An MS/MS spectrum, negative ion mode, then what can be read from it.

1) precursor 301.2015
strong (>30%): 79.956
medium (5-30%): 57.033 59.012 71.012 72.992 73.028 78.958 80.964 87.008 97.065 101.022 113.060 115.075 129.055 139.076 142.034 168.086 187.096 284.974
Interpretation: Ion formula probably C16H29O5-. Much of the strong signal is not assigned to this ion. RT 1.9 min. CE 35.

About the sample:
Sample origin: Mus musculus
MS platform: Thermo Q Exactive Orbitrap
Preparation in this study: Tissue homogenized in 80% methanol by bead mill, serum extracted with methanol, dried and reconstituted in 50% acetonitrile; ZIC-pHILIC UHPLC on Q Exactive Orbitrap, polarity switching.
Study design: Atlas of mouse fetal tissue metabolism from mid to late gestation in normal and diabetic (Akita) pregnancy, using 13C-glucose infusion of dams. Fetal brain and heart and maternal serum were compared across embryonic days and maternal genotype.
Sample metadata: treatment: 13C-glucose infusion of dam for 3 hours; time: embryonic day 12; health: diabetic pregnancy (hyperglycemic); material: fetal heart; genotype: Akita diabetic dam
Data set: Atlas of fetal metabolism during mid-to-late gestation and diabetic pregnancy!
